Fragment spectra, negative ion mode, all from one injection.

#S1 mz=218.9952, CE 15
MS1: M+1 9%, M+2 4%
m/z 96.9615, 0.297 = HO4S- | 101.8801, 0.127 | 121.0268, 0.133 | 123.0091, 0.955 | 124.0156, 1.000 | 124.0841, 0.260 | 124.1264, 0.127 | 139.0389, 0.365 = C7H7O3- (loss of SO3) | 141.0204, 0.289 = C6H5O4- (loss of CH2O2S) | 153.8587, 0.208 | 155.0368, 0.145 | 165.0427, 0.168 | 200.1323, 0.203 | 218.9920, 0.150.
Likely formula C7H8O6S ([M-H]-, ion C7H7O6S-). Class: Organic sulfuric acids and derivatives. This scan alone may not settle the call. Observed at 1.5 min.

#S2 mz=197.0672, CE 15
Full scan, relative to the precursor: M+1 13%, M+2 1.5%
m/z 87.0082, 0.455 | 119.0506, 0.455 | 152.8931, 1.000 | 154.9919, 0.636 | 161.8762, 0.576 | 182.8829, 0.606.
Composition C7H9N4O3-; not identified further. May be an in-source fragment. Some main peaks are unassigned, so the spectrum may be mixed. Observed at 1.3 min.

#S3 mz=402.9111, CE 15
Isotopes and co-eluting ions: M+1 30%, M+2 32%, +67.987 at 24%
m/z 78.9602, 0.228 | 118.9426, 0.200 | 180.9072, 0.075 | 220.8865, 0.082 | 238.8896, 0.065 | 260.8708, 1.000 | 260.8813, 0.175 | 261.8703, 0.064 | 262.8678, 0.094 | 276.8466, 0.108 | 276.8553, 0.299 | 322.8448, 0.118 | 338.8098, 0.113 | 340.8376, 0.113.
Likely inorganic or metal-containing ion. This scan alone may not settle the call. Observed at 0.7 min.

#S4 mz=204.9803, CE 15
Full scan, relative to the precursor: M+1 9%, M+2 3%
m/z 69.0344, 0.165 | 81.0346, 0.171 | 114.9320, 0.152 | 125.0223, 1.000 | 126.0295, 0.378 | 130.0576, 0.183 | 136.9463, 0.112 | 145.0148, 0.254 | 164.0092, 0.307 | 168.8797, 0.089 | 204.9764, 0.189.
Composition C6H5O6S-; not identified further. This scan alone may not settle the call. Some main peaks are unassigned, so the spectrum may be mixed. Observed at 1.2 min.

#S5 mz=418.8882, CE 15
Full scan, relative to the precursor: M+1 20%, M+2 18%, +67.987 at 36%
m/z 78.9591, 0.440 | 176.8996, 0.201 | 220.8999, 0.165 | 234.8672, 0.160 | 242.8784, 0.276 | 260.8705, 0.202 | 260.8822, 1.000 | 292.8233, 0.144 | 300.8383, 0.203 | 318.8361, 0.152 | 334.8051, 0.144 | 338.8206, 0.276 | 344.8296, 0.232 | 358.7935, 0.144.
Likely inorganic or metal-containing ion. This scan alone may not settle the call. Observed at 0.7 min.

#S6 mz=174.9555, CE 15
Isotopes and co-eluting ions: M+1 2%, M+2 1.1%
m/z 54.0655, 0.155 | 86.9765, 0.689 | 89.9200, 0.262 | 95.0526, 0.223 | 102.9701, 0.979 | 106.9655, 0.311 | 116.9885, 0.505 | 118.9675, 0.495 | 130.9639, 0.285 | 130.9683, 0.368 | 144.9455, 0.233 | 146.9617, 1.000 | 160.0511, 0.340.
Likely inorganic or metal-containing ion. This scan alone may not settle the call. Observed at 0.6 min.

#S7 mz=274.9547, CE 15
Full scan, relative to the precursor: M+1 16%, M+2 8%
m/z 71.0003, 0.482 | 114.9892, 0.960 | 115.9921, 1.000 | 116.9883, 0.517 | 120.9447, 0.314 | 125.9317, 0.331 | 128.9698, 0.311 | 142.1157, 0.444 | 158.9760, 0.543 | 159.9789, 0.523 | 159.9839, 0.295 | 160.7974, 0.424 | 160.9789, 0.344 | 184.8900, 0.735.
Likely inorganic or metal-containing ion. This scan alone may not settle the call. Observed at 0.6 min.

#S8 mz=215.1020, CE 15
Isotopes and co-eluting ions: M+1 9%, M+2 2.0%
m/z 92.0498, 0.094 = C6H6N- | 107.0629, 0.094 = C6H7N2- | 109.0268, 0.119 | 112.0764, 0.094 = C6H10NO- | 113.0714, 0.124 = C5H9N2O- | 121.0287, 0.132 = C7H5O2- (loss of C2H10N2O2) | 123.0084, 0.435 | 124.0159, 0.502 | 129.1037, 0.119 = C6H13N2O- (loss of C3H2O3) | 130.0654, 0.115 | 131.0834, 0.273 = C5H11N2O2- (loss of C4H4O2) | 137.0359, 0.158 = C6H5N2O2- (loss of C3H10O2) | 157.0756, 1.000 | 173.0924, 0.435 = C7H13N2O3- (loss of C2H2O).
Tentatively 2,5-Bis(acetylamino)pentanoic acid, CC(=O)NCCCC(NC(C)=O)C(=O)O (C9H16N2O4, [M-H]-). Class: Carboxylic acids and derivatives. This scan alone may not settle the call. Observed at 1.6 min.
Structure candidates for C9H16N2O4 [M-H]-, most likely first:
  0.50 2,5-Bis(acetylamino)pentanoic acid, CC(=O)NCCCC(NC(C)=O)C(=O)O
  0.50 other

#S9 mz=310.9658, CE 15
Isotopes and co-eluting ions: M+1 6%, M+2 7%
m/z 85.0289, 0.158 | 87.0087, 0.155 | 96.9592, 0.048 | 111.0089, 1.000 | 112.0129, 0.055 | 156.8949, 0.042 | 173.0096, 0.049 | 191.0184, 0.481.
Ranked ion formulas (unconfirmed): C7H7N2O8S2- (65% of fragment height). Observed at 1.0 min.

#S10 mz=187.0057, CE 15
m/z 77.0387, 0.246 = C6H5- | 107.0503, 1.000 = C7H7O- (loss of SO3) | 109.0287, 0.263 = C6H5O2- (loss of CH2O2S) | 175.0253, 0.456.
Tentative composition C7H7O4S-. Observed at 0.5 min.
Structure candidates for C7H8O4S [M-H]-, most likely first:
  0.36 p-Cresol sulfate, Cc1ccc(OS(=O)(=O)O)cc1
  0.64 other

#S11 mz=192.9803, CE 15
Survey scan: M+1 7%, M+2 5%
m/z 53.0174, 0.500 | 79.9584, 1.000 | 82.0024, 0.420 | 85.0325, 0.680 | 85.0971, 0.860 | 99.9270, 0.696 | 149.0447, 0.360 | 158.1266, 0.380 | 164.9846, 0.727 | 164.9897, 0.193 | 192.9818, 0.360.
Composition C5H5O6S-; not identified further. This scan alone may not settle the call. Some main peaks are unassigned, so the spectrum may be mixed. Observed at 1.3 min.

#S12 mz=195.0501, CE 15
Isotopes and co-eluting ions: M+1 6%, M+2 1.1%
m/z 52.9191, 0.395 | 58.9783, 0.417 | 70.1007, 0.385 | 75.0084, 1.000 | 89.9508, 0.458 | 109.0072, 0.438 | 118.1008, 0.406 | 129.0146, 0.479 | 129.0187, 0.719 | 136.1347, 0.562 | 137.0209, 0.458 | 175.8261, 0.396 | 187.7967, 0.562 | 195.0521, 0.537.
Composition C6H11O7-; not identified further. This scan alone may not settle the call. Some main peaks are unassigned, so the spectrum may be mixed. Observed at 0.7 min.

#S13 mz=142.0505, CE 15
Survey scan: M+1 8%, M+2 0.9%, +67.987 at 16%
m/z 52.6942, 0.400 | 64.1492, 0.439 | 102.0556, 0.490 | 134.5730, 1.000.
Composition C6H8NO3-; not identified further. This scan alone may not settle the call. Some main peaks are unassigned, so the spectrum may be mixed. Observed at 1.5 min.

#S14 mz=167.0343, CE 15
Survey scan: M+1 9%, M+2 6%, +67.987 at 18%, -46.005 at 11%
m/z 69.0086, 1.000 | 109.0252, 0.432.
Composition C8H7O4-; not identified further. This scan alone may not settle the call. Some main peaks are unassigned, so the spectrum may be mixed. Observed at 1.5 min.

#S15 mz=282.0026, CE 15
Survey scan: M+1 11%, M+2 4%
m/z 106.0427, 0.073 | 107.0506, 0.254 = C7H7O- | 108.0546, 0.078 | 119.0500, 0.149 = C8H7O- | 123.0461, 0.088 = C7H7O2- | 134.0620, 0.176 = C8H8NO- | 141.9898, 0.071 | 165.0175, 0.073 = C6H6NaO4- | 187.0053, 0.105 | 202.0489, 0.388 = C9H9NNaO3- (loss of SO3) | 214.0163, 0.111 | 217.1969, 0.078 | 220.9898, 0.136 = C8H6NaO4S- (loss of CH3NO2) | 282.0031, 1.000 = C9H9NNaO6S- (precursor).
Tentatively tyrosine O-sulfate, NC(Cc1ccc(OS(=O)(=O)O)cc1)C(=O)O (C9H11NO6S, [M+Na-2H]-). Class: Carboxylic acids and derivatives. This ion alone may not settle the call. Observed at 1.3 min.

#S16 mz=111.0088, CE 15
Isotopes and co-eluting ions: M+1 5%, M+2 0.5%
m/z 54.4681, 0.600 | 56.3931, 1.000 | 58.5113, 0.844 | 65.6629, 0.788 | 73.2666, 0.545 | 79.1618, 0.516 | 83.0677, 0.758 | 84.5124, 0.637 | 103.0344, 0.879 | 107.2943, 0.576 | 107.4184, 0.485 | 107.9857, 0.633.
Composition C5H3O3-; not identified further. Some main peaks are unassigned, so the spectrum may be mixed. Observed at 1.1 min.

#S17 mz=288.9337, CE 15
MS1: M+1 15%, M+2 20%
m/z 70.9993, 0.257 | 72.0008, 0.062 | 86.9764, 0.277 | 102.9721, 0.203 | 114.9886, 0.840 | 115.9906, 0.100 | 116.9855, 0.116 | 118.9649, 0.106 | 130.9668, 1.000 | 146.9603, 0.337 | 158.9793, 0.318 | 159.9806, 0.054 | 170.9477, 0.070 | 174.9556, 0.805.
Likely inorganic or metal-containing ion. Observed at 0.6 min.

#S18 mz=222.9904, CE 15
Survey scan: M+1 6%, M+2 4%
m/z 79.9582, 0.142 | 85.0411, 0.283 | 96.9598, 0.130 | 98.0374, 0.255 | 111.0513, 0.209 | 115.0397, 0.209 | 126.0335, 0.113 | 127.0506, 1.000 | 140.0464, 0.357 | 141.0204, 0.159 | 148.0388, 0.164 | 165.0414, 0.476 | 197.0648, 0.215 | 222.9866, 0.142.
Tentative composition C6H7O7S-. This scan alone may not settle the call. Some main peaks are unassigned, so the spectrum may be mixed. Observed at 1.3 min.

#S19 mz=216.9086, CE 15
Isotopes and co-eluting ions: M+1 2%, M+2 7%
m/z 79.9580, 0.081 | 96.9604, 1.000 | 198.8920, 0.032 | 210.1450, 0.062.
Likely inorganic or metal-containing ion. This scan alone may not settle the call. Observed at 0.8 min.

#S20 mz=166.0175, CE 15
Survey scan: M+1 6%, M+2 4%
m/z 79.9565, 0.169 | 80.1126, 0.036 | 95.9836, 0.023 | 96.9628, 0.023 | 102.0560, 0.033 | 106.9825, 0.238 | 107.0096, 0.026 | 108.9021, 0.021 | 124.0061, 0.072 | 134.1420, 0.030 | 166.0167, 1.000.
Composition C4H8NO4S-; not identified further. This scan alone may not settle the call. Observed at 0.8 min.

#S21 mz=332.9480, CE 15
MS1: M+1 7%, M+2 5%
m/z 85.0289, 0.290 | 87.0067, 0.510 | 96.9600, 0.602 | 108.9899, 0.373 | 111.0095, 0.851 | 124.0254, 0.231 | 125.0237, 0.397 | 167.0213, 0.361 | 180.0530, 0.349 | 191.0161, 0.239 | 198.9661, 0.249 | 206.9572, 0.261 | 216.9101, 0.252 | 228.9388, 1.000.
Unassigned. Observed at 1.1 min.

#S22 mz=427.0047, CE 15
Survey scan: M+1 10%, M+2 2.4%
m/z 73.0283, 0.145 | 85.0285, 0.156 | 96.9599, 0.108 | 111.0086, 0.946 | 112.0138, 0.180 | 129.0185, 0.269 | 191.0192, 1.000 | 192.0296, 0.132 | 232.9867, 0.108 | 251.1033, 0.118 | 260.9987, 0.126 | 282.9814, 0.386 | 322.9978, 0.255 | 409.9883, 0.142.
Unknown. Observed at 1.1 min.

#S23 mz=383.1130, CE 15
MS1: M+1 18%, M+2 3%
m/z 83.0251, 0.033 | 113.0236, 0.031 | 134.0470, 0.116 | 138.0298, 0.281 | 180.0312, 0.097 | 181.0355, 1.000 = C5H9O7- | 182.0314, 0.065 | 182.0405, 0.107 | 207.0864, 0.038 | 248.9899, 0.030 | 383.1117, 0.150 = C21H19O7- (precursor).
Tentative composition C21H19O7-. This scan alone may not settle the call. Observed at 1.7 min.

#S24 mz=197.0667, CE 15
m/z 96.9613, 0.228 | 108.0468, 0.088 = C6H6NO- (loss of CH3N3O2) | 111.0430, 0.047 | 124.8640, 0.053 | 126.0176, 0.056 | 127.0165, 0.085 | 137.0217, 0.081 | 138.0249, 0.129 | 154.0485, 1.000 | 155.0555, 0.053 | 169.0717, 0.044 | 197.0660, 0.246 = C7H9N4O3- (precursor).
Likely formula C7H10N4O3 ([M-H]-, ion C7H9N4O3-). This scan alone may not settle the call. Observed at 1.7 min.
Structure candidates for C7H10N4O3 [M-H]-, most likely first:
  0.05 CN(C=O)c1c(N)[nH]c(=O)n(C)c1=O
  0.05 CNc1[nH]c(=O)[nH]c(=O)c1N(C)C=O
  0.04 6-Amino-5-(N-methylformylamino)-1-methyluracil, CN(C=O)c1c(N)n(C)c(=O)[nH]c1=O
  0.03 6-Amino-5-formamido-1,3-dimethyluracil, Cn1c(N)c(NC=O)c(=O)n(C)c1=O
  0.83 other

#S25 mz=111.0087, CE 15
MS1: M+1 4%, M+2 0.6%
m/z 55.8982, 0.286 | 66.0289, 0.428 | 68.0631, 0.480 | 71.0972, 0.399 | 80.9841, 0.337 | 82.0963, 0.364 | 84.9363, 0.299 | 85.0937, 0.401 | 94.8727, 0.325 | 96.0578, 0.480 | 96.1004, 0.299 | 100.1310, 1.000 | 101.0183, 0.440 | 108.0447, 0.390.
Tentative composition C5H3O3-. May be an in-source fragment. Some main peaks are unassigned, so the spectrum may be mixed. Observed at 0.9 min.

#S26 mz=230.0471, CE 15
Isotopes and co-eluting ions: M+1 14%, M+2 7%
m/z 67.0189, 0.095 = C4H3O- | 93.0347, 0.040 = C6H5O- | 106.0395, 0.092 | 120.9415, 0.085 | 134.0611, 0.105 = C8H8NO- (loss of CH4O3S) | 143.1166, 0.040 | 145.0965, 0.067 | 150.0922, 1.000 = C9H12NO- (loss of SO3) | 151.0941, 0.090 | 152.0701, 0.148 | 165.0415, 0.058 | 187.1058, 0.061 | 214.9198, 0.053 | 230.0468, 0.110 = C9H12NO4S- (precursor).
Likely formula C9H13NO4S ([M-H]-, ion C9H12NO4S-). Class: Organic sulfuric acids and derivatives. Observed at 1.6 min.
Structure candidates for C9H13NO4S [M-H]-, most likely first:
  0.13 CN(C)Cc1cccc(OS(=O)(=O)O)c1 (in silico)
  0.87 other

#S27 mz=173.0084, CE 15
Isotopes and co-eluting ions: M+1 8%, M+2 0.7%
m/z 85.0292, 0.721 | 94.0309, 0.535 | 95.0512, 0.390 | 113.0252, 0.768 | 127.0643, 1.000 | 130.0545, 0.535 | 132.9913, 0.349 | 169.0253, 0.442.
Tentative composition C6H5O6-. Some main peaks are unassigned, so the spectrum may be mixed. Observed at 1.1 min.

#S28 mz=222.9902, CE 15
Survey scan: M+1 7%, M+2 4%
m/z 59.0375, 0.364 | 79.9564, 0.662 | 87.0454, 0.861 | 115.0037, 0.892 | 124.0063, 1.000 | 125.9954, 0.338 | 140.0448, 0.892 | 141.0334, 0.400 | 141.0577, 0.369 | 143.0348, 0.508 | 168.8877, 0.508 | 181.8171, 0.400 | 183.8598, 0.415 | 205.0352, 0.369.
Composition C6H7O7S-; not identified further. This scan alone may not settle the call. Some main peaks are unassigned, so the spectrum may be mixed. Observed at 0.9 min.

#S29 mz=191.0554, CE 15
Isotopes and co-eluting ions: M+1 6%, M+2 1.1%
m/z 67.0188, 0.054 = C4H3O- | 71.0153, 0.051 = C3H3O2- | 83.0146, 0.034 = C4H3O2- | 85.0301, 0.073 = C4H5O2- | 93.0356, 0.104 = C6H5O- (loss of CH6O5) | 96.9611, 0.109 | 101.0248, 0.035 = C4H5O3- (loss of C3H6O3) | 108.0204, 0.034 | 109.0273, 0.038 | 111.0083, 0.183 = C5H3O3- (loss of C2H8O3) | 143.0334, 0.047 | 154.9965, 0.033 | 171.0302, 0.061 | 191.0552, 1.000 = C7H11O6- (precursor).
Tentative composition C7H11O6-. Observed at 0.8 min.
Structure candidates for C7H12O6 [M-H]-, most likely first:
  0.35 Quinic acid, O=C(O)C1(O)CC(O)C(O)C(O)C1
  0.08 1-hydroperoxy-3,4,5-trihydroxycyclohexane-1-carbaldehyde, O=CC1(OO)CC(O)C(O)C(O)C1
  0.03 3,4,5-trihydroxy-6-(hydroxymethyl)oxane-2-carbaldehyde, O=CC1OC(CO)C(O)C(O)C1O
  0.54 other

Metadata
Instrument: Waters SYNAPT G2-S
